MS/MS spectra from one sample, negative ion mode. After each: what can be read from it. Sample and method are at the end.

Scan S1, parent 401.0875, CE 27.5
268.0374 999 C15H8O5-•
401.0872 841 precursor
269.0432 155
61.9883 98
142.9986 95 C5H3O5-
112.9880 75 C4HO4-
173.0090 74 C6H5O6-
59.0138 59 C2H3O2-
209.1182 45
71.0137 44 C3H3O2-
240.0425 39
99.0087 36
341.1060 25
227.1285 24
239.0347 24
151.0031 21
117.0341 19
267.0289 18
113.0246 17
83.0138 16
89.0244 16
107.0140 16
What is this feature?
Ion C20H17O9-, likely [M-H]- of C20H18O9; structure open.
Candidates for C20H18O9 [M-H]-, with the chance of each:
  O=c1cc2oc(-c3ccc(O)cc3)c(OC3OCC(O)C(O)C3O)cc-2c(O)c1 (18%)
  O=c1c(-c2ccc(OC3OC(CO)C(O)C3O)cc2)coc2cc(O)cc(O)c12 (17%)
  O=c1c(OC2OCC(O)C(O)C2O)c(-c2ccccc2)oc2cc(O)cc(O)c12 (6%)
  something else (59%)

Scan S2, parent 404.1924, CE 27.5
61.9883 999
59.0137 51 C2H3O2-
88.9884 13
80.0956 12
Annotation?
Ion formula probably C18H30NO9-.

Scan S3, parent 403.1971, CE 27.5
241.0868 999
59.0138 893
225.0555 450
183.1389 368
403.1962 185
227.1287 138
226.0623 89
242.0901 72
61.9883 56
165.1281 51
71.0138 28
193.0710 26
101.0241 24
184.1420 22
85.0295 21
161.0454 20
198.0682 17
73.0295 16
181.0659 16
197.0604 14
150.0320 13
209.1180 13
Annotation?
Composition C19H31O9-; not identified further.

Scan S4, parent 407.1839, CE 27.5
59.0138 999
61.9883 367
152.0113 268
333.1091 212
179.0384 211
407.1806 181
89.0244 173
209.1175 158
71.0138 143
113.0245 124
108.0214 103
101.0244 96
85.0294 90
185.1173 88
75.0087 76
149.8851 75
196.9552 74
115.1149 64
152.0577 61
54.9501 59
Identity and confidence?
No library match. Formula: undetermined. Low-mass fragments fit 113.0245 C5H5O3-, 101.0244 C4H5O3-, 89.0244 C3H5O3-, 85.0294 C4H5O2-, 75.0087 C2H3O3-, 71.0138 C3H3O2-, 59.0138 C2H3O2-. Often a marker: 89.0244 (lactate); isomers are possible.

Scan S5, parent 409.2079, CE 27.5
59.0138 999 C2H3O2-
61.9883 758
71.0138 53 C3H3O2-
101.0244 47 C4H5O3-
89.0244 43 C3H5O3-
307.1759 30
349.1863 28
73.0294 27
161.0456 27
113.0243 25
85.0294 15
60.0170 11
119.0342 11
247.0963 11
Which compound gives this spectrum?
Ion formula probably C18H33O10-.

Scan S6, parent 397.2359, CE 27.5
59.0139 999 C2H3O2-
61.9882 716
71.0137 405 C3H3O2-
113.0241 220 C5H5O3-
231.0654 175
76.0610 173
Annotation?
Ion formula probably C18H38O7P-.

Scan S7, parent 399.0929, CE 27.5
223.0457 999 C7H11O8-
85.0294 704 C4H5O2-
205.0352 313 C7H9O7-
111.0088 299 C5H3O3-
129.0194 282 C5H5O4-
57.0345 113 C3H5O-
134.0373 99
83.0138 78 C4H3O2-
101.0244 64 C4H5O3-
71.0137 63 C3H3O2-
224.0486 38
193.0504 33
59.0136 31
55.0187 29
161.0455 24
84.0215 19
147.0292 19
75.0086 18
187.0245 16
130.0225 14
72.9930 13
86.0329 13
Best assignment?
[M-H]- of C17H20O11; a weak lead is COc1cc(C=CC(=O)OC(C(=O)O)C(O)C(OC)C(O)C(=O)O)ccc1O or something close to it.
Candidates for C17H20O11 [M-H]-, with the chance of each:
  COc1cc(C=CC(=O)OC(C(=O)O)C(O)C(OC)C(O)C(=O)O)ccc1O (23%)
  something else (77%)

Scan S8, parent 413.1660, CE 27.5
353.1449 999 C14H25O10- (loss of C2H4O2)
207.0874 875 C8H15O6-
59.0138 655 C2H3O2-
101.0244 370 C4H5O3-
71.0138 225 C3H3O2-
85.0294 149 C4H5O2-
73.0295 122 C3H5O2-
161.0451 110 C6H9O5-
113.0245 106 C5H5O3-
83.0139 93 C4H3O2-
354.1480 68
88.9881 63 C2HO4-
99.0089 52 C4H3O3-
89.0245 43 C3H5O3-
208.0910 31
55.0188 25
159.0300 23
57.0344 18
87.0086 18
61.9883 15
125.0242 15
165.0566 15
Best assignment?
[M+CH3COO]- of C14H26O10; a weak lead is CCCOC1OC(CO)C(O)C(O)C1OC1OCC(O)C(O)C1O or something close to it.
Candidates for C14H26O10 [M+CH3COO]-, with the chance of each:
  CCCOC1OC(CO)C(O)C(O)C1OC1OCC(O)C(O)C1O (33%)
  CC(C)OC1OC(COC2OCC(O)C(O)C2O)C(O)C(O)C1O (5%)
  CCCOC1OC(COC2OCC(O)C(O)C2O)C(O)C(O)C1O (5%)
  something else (57%)

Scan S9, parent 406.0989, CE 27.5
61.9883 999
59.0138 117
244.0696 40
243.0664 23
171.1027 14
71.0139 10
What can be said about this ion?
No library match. Tentative formulas, best first: C16H24NO7S2- (100% of fragment height). Low-mass fragments fit 59.0138 C2H3O2-.

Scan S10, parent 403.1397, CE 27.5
241.0868 999 C15H13O3-
225.0555 412 C14H9O3-
183.1388 118
59.0137 82 C2H3O2-
242.0902 81
226.0620 79
227.1287 49
165.1284 46 C11H17O-
181.0652 19
198.0678 18
61.9882 14
197.0609 12
403.1410 12 precursor
Which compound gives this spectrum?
[M-H]- of C21H24O8; a weak lead is Desoxyrhaponticin, COc1ccc(C=Cc2cc(O)cc(OC3OC(CO)C(O)C(O)C3O)c2)cc1 or something close to it.
Candidates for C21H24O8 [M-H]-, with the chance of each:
  Desoxyrhaponticin, COc1ccc(C=Cc2cc(O)cc(OC3OC(CO)C(O)C(O)C3O)c2)cc1 (27%)
  Pinostilbenoside, COc1cc(O)cc(C=Cc2ccc(OC3OC(CO)C(O)C(O)C3O)cc2)c1 (12%)
  5-O-methyl-(E)-resveratrol 3-O-glucopyranoside, COc1cc(C=Cc2ccc(O)cc2)cc(OC2OC(CO)C(O)C(O)C2O)c1 (6%)
  something else (55%)

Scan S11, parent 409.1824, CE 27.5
204.0875 999 C8H14NO5-
88.0404 460 C3H6NO2-
132.0667 457 C5H10NO3-
59.0138 253 C2H3O2-
71.0138 156 C3H3O2-
191.0561 93 C7H11O6-
102.0562 54 C4H8NO2-
69.9022 46
205.0918 46
57.0345 44 C3H5O-
85.0297 44 C4H5O2-
61.9883 37
349.1874 35
96.9601 32
101.0244 31
113.0240 23
115.9208 22
161.0457 22
89.0246 19
98.9562 18
75.0087 15
249.0607 15
Identity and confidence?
Ion formula probably C16H29N2O10-.

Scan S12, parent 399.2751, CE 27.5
59.0138 999 C2H3O2-
85.0292 31
147.9737 22
103.0824 18
133.8301 16
Which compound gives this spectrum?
Ion C22H39O6-, likely [M-H]- of C22H40O6; structure open.

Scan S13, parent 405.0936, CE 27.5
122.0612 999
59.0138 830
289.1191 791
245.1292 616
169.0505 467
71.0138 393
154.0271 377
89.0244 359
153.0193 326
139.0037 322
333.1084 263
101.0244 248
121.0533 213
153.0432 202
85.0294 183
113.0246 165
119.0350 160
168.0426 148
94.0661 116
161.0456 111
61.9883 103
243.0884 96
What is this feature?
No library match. Tentative formulas, best first: C18H17N2O9- (96% of fragment height). Assuming C18H17N2O9-: main product ions: 289.1191 C15H17N2O4-, 169.0505 C8H9O4-, 161.0456 C6H9O5-, 153.0193 C7H5O4-, 122.0612 C7H8NO-, 119.0350 C4H7O4-, 113.0246 C5H5O3-, 101.0244 C4H5O3-, 94.0661 C6H8N-, 89.0244 C3H5O3-, 85.0294 C4H5O2-, 71.0138 C3H3O2-, 59.0138 C2H3O2-.

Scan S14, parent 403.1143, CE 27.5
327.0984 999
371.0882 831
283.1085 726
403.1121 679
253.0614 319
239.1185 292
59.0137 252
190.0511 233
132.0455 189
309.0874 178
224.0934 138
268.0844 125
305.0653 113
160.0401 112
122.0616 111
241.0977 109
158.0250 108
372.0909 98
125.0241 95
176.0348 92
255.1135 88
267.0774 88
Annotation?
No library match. Formula: undetermined. Mass differences fit CH4O to 371.0882. Low-mass fragments fit 122.0616 C7H8NO-, 59.0137 C2H3O2-.

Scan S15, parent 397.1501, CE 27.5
193.0868 999 C11H13O3-
57.0345 712 C3H5O-
178.0634 196 C10H10O3-•
121.0294 129 C7H5O2-
59.0138 58 C2H3O2-
194.0908 42
61.9882 34
249.1123 22
317.0665 20
397.1465 15 precursor
96.9602 12
58.0379 11
71.0138 11
89.0242 11
125.0242 11
179.0669 10
368.2559 10
Identity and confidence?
Ion formula probably C19H25O9-.

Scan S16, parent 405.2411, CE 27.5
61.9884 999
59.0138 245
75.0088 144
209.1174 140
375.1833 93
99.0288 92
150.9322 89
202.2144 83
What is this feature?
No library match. Formula: undetermined. Low-mass fragments fit 75.0088 C2H3O3-, 59.0138 C2H3O2-.

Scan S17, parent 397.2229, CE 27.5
59.0138 999 C2H3O2-
71.0498 35
287.1649 25
229.2834 18
273.1480 18
141.1345 17
57.0344 16
221.8822 16
174.1265 15
61.9881 14
170.8206 14
Identity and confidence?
Ion C21H33O7-, likely [M-H]- of C21H34O7; structure open.

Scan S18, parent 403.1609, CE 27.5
403.1611 999 precursor
59.0138 668 C2H3O2-
61.9883 209
96.9601 177
71.0138 167 C3H3O2-
101.0245 103 C4H5O3-
89.0244 96 C3H5O3-
181.0874 94 C10H13O3-
85.0295 91 C4H5O2-
191.0562 73 C7H11O6-
113.0246 68 C5H5O3-
163.0763 58 C10H11O2-
151.0400 54 C8H7O3-
180.0789 47
73.0295 46 C3H5O2-
75.0087 44 C2H3O3-
119.0350 41 C4H7O4-
136.0164 40
161.0456 36 C6H9O5-
223.0970 36 C12H15O4-
84.0217 31
121.0656 31 C8H9O-
Best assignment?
Ion formula probably C18H27O10-.

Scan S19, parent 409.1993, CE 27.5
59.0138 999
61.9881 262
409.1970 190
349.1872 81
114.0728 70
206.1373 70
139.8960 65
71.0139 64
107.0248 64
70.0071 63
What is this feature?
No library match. Formula: undetermined. Low-mass fragments fit 107.0248 C5H3N2O-, 71.0139 C3H3O2-, 59.0138 C2H3O2-.

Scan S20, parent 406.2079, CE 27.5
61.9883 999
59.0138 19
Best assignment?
Ion formula probably C18H32NO9-.

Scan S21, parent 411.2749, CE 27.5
59.0138 999 C2H3O2-
71.0104 12
71.0138 11
328.2595 10
What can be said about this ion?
Ion C23H39O6-, likely [M-H]- of C23H40O6; structure open.

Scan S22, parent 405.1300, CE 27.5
311.1035 999 C17H15N2O4- (loss of C2H6O4)
329.1139 296 C17H17N2O5- (loss of C2H4O3)
281.0930 289 C16H13N2O3-
59.0137 265 C2H3O2-
243.1236 187
293.0926 162
296.0793 126
295.0720 103 C16H11N2O4-
312.1068 102
267.0772 99 C15H11N2O3-
199.1339 97
373.1035 75 C18H17N2O7- (loss of CH4O)
285.1249 60 C16H17N2O3-
283.1085 55 C16H15N2O3-
71.0139 53 C3H3O2-
183.1024 53 C10H15O3-
181.1232 51 C11H17O2-
225.1135 49 C12H17O4-
150.0320 47
165.0560 46 C9H9O3-
265.0974 46
282.0981 39
Best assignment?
Ion formula probably C19H21N2O8-.

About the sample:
Source given for the study: Robinia pseudoacacia
MS platform: Q Exactive
Title: Reference metabolome of Robinia pseudoacacia, several tissues, redundant spectra removed
